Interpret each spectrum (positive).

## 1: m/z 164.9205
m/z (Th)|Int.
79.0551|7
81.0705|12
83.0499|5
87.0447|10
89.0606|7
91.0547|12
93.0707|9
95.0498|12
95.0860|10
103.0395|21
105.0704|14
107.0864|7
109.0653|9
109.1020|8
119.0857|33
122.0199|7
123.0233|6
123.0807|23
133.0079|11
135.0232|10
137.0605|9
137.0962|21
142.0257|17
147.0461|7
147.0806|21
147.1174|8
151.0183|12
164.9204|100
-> No confident match or formula. Observed at 47 s.

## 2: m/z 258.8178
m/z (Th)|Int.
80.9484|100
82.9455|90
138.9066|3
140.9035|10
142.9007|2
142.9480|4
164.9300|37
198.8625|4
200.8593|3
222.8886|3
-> Reads as inorganic or metal-containing ion. Observed at 43 s.

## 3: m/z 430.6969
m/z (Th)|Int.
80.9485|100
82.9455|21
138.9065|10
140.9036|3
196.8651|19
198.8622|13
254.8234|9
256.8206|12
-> Reads as inorganic or metal-containing ion. Observed at 39 s.

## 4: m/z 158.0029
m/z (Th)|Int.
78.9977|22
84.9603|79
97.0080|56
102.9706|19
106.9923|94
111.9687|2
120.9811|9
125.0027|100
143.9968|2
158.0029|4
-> Probably not a sample metabolite as such: calcium adduct ion, CaC6H4N3+. Observed at 47 s.

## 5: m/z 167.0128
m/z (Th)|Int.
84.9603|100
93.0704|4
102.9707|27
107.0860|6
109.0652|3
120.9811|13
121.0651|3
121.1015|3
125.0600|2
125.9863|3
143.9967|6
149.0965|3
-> Reads as inorganic or metal-containing ion. Observed at 55 s.

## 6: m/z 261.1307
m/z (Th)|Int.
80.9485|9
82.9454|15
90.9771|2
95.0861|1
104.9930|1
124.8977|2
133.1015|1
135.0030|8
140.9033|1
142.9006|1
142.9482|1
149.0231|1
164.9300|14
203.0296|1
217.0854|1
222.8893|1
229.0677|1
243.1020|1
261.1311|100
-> The ion is C10H22NaO6+. This ion alone may not settle the call. Observed at 46 s.

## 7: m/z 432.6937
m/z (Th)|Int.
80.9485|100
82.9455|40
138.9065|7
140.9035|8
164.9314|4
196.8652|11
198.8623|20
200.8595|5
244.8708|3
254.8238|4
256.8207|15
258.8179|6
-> Reads as inorganic or metal-containing ion. Observed at 41 s.

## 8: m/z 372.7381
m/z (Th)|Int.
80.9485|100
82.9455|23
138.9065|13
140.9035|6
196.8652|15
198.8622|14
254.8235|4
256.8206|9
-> Reads as inorganic or metal-containing ion. Observed at 39 s.

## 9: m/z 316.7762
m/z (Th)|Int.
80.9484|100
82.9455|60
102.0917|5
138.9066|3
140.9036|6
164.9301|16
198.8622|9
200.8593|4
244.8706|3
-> Reads as inorganic or metal-containing ion. Observed at 44 s.

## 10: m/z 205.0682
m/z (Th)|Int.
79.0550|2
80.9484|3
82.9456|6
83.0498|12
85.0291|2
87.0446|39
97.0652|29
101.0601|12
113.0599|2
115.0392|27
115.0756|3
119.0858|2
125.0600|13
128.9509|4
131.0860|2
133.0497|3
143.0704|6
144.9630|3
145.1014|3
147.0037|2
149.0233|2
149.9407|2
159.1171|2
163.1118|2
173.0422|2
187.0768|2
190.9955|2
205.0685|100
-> Tentatively Mannitol, OCC(O)C(O)C(O)C(O)CO or a related isomer (C6H14O6, [M+Na]+). The call may need more than this one scan. Observed at 45 s.
Ranked candidates for C6H14O6 [M+Na]+: 57% Mannitol, OCC(O)C(O)C(O)C(O)CO; 43% something else
Annotated peaks: 79.0550 C6H7+; 83.0498 C5H7O+; 85.0291 C4H5O2+; 87.0446 C4H7O2+; 97.0652 C6H9O+; 101.0601 C5H9O2+; 113.0599 C6H9O2+ loss of H5NaO4; 115.0392 C5H7O3+ loss of CH7NaO3; 133.0497 C5H9O4+ loss of CH5NaO2; 173.0422 C5H10NaO5+ loss of CH4O; 205.0685 C6H14NaO6+ (precursor)

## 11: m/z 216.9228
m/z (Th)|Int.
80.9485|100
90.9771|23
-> Probably not a sample metabolite as such: salt cluster ion, C2H2O4ClNa4+. A better scan would help confirm this. Observed at 42 s.

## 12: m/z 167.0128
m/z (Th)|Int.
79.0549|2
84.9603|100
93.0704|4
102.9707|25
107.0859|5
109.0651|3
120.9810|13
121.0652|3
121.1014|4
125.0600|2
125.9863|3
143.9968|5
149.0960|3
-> Reads as inorganic or metal-containing ion. Observed at 31 s.

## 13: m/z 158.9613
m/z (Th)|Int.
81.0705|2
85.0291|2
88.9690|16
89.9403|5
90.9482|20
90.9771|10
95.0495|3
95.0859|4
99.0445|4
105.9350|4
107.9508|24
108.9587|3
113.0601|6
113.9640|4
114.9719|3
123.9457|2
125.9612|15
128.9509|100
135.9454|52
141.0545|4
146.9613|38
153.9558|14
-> Reads as inorganic or metal-containing ion. Observed at 30 s.

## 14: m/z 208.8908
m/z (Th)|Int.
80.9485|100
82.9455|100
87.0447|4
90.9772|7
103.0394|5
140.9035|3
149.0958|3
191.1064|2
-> Reads as inorganic or metal-containing ion. Observed at 37 s.

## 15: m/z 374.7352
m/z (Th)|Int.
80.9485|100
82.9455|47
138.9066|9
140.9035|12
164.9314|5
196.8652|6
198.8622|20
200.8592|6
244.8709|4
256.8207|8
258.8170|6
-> Reads as inorganic or metal-containing ion. Observed at 41 s.

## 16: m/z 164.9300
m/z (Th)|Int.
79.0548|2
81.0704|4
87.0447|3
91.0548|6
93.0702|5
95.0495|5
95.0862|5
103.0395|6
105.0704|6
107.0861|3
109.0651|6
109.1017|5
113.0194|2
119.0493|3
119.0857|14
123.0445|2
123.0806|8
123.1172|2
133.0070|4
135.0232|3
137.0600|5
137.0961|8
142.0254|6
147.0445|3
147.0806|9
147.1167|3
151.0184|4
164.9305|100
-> Unassigned. Observed at 48 s.

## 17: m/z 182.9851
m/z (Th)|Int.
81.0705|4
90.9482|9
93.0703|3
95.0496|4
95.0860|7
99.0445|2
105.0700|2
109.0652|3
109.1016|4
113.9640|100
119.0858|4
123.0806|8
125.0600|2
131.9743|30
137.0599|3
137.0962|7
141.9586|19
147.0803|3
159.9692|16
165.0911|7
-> Reads as inorganic or metal-containing ion. A better scan would help confirm this. Observed at 31 s.

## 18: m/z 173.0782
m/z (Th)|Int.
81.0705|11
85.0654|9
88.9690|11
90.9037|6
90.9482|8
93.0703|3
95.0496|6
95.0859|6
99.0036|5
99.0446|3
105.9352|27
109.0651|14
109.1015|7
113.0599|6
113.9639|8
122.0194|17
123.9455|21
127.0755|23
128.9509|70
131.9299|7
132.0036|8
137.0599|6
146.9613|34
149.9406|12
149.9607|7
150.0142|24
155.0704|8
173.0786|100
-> Ion formula probably C6H14NaO4+. A better scan would help confirm this. Some main peaks are unassigned, so the spectrum may be mixed. Observed at 52 s.

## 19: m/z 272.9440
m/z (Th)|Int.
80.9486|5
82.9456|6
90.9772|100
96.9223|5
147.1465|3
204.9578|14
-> Reads as inorganic or metal-containing ion. Observed at 35 s.

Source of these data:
Organism listed for the study: Lingulodinium
Instrument: Q Exactive
Sample metadata: material: sea spray aerosol (PPL extracted); setting: coastal pier, red tide bloom; method: positive mode
Project: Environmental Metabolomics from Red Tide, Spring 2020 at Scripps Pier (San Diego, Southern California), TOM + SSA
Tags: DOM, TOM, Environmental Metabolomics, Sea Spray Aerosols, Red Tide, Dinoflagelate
